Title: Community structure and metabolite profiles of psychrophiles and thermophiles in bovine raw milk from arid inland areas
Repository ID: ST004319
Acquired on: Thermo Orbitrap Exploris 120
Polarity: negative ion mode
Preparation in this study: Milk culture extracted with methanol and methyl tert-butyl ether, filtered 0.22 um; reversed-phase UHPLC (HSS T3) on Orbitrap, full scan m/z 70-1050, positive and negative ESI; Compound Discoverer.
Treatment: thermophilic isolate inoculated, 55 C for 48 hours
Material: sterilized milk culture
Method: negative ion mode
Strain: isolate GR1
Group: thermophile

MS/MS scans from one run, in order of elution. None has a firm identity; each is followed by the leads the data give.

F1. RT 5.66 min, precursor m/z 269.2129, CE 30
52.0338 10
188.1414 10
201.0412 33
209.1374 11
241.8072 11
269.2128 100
Ion formula probably C16H29O3-.

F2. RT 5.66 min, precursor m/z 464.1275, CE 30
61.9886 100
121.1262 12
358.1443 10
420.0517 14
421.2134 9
Formula candidates: C25H23NO6P- (56% of fragment height).

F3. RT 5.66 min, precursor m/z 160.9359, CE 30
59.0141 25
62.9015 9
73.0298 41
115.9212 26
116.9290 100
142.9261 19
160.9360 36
Likely inorganic or metal-containing ion. Estimated probability 0.80. The spectrum may be mixed.

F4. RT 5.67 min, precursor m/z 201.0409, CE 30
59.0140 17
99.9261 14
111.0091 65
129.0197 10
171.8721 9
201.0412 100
Likely formula C8H10O6 ([M-H]-, ion C8H9O6-). Estimated probability 0.77.
Peaks: m/z 201.0412 precursor; m/z 129.0197 C5H5O4- (C3H4O2 lost); m/z 111.0091 C5H3O3- (C3H6O3 lost); m/z 59.0140 C2H3O2-
Ranked candidates for C8H10O6 [M-H]-: [5-(2-hydroxyethyl)-2-oxo-1,3-dioxol-4-yl]methyl acetate, CC(=O)OCc1oc(=O)oc1CCO: 0.28; 2-(1,2-dihydroxypropyl)-1,3-dioxepine-4,7-dione, CC(O)C(O)C1OC(=O)C=CC(=O)O1: 0.13; 2-[2-(2-ethoxy-2-oxoethyl)-3-oxooxiran-2-yl]acetic acid, CCOC(=O)CC1(CC(=O)O)OC1=O: 0.11; not listed: 0.48

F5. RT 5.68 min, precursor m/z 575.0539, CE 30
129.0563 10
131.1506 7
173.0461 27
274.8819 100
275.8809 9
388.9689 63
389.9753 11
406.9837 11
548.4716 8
Likely inorganic or metal-containing ion. Estimated probability 0.80.

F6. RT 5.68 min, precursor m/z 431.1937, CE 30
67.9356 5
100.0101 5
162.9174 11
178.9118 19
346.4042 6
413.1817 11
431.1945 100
Ion formula probably C20H31O10-. A better scan would help confirm this.

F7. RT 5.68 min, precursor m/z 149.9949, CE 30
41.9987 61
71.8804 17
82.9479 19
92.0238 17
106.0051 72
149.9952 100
Ion formula probably C5N3O3-.

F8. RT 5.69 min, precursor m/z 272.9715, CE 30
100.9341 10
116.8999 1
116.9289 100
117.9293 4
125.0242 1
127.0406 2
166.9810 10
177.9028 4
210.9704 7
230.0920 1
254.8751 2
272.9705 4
Likely inorganic or metal-containing ion. Estimated probability 0.80.
